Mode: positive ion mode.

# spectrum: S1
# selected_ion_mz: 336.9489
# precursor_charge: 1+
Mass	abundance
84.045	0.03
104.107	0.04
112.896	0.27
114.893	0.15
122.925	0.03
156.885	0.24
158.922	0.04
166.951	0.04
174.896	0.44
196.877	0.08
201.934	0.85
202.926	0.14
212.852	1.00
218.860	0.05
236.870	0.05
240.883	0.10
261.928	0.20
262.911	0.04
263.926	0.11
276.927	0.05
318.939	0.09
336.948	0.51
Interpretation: Likely inorganic or metal-containing ion. (p = 0.80). Elutes at 22 s.

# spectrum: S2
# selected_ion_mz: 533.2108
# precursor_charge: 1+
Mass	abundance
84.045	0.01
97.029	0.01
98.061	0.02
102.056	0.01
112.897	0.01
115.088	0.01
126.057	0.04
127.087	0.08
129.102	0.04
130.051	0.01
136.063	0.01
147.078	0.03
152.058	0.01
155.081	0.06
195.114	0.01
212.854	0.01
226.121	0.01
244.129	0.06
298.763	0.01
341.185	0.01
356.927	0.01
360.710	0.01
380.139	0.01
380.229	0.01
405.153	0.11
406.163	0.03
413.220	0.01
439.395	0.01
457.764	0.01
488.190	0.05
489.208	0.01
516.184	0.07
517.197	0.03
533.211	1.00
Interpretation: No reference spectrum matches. Tentative formulas, best first: C24H34N2NaO10+, score 0.47. Losses from the precursor: NH3 to 516.184, CH3NO to 488.190. Low-mass fragments fit 130.051 C5H8NO3+, 115.088 C5H11N2O+, 98.061 C5H8NO+, 97.029 C5H5O2+, 84.045 C4H6NO+. Elutes at 28 s.

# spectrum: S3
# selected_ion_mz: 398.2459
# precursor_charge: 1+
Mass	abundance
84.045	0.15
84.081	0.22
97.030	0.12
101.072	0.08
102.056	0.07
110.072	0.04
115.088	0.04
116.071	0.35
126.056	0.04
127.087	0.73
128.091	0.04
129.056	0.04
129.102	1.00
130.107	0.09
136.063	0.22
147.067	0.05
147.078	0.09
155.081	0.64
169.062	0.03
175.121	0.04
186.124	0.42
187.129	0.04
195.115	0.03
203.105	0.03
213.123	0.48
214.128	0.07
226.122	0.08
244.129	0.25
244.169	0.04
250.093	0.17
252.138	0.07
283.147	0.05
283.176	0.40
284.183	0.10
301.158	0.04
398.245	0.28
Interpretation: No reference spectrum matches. No formula scored well. Low-mass fragments fit 116.071 C5H10NO2+, 84.081 C5H10N+, 84.045 C4H6NO+. Elutes at 30 s.

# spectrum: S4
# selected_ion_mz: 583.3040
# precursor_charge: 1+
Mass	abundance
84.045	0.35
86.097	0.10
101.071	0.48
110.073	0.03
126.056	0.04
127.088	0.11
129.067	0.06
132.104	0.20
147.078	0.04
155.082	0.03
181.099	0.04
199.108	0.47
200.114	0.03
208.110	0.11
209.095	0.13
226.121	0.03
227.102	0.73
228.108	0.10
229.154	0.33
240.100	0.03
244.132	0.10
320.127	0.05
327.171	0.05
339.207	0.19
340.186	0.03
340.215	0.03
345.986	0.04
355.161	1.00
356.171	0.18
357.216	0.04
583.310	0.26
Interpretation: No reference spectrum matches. No formula scored well. Low-mass fragments fit 101.071 C4H9N2O+, 86.097 C5H12N+, 84.045 C4H6NO+. Elutes at 111 s.

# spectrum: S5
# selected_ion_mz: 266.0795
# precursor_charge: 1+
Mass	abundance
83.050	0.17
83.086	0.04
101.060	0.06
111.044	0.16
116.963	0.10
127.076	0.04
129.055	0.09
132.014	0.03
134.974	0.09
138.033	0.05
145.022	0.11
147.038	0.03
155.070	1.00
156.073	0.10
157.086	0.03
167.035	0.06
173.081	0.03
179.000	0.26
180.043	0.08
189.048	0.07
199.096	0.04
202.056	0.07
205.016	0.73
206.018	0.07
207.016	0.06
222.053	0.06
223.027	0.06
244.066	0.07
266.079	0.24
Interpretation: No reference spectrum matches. No formula scored well. Low-mass fragments fit 101.060 C5H9O2+, 83.050 C5H7O+. Elutes at 250 s.

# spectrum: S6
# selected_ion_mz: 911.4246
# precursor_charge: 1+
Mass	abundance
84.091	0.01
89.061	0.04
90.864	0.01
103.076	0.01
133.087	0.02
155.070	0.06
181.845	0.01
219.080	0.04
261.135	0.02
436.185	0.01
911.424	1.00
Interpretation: Tentative composition C40H72KO20+. This ion alone may not settle the call. (p = 0.78). Elutes at 269 s.
Annotated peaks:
- 103.076: C5H11O2+
- 261.135: C12H21O6+
- 911.424: C40H72KO20+ (precursor)

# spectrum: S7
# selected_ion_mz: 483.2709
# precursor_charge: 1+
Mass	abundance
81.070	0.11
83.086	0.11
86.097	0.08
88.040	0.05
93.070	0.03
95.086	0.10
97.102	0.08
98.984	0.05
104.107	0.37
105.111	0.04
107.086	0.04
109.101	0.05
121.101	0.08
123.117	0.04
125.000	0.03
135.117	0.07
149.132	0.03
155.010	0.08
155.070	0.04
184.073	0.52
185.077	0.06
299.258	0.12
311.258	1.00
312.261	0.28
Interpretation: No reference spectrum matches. No formula scored well. Low-mass fragments fit 135.117 C10H15+, 121.101 C9H13+, 104.107 C5H14NO+, 97.102 C7H13+, 95.086 C7H11+, 86.097 C5H12N+, 83.086 C6H11+, 81.070 C6H9+. Elutes at 338 s.

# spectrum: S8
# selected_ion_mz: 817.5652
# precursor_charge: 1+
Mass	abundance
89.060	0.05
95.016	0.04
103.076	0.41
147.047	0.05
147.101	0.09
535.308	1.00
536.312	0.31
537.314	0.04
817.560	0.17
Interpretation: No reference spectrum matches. No formula scored well. Low-mass fragments fit 103.076 C5H11O2+, 89.060 C4H9O2+. Elutes at 550 s.

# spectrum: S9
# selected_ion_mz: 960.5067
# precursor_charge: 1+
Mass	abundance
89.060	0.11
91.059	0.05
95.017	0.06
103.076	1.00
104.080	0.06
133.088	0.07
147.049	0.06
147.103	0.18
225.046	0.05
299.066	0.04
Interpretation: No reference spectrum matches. No formula scored well. Low-mass fragments fit 103.076 C5H11O2+, 89.060 C4H9O2+. Elutes at 642 s.

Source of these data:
Species: Homo sapiens
MS platform: Q Exactive
Study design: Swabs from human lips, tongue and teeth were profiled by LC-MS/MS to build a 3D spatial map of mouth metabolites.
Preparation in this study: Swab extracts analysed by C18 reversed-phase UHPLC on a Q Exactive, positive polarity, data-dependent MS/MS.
Material: mouth swab
Method: C18 RP-UHPLC, Q Exactive, positive mode
Study: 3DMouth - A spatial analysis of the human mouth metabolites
Tags: Human, Swab, Mouth, Teeth
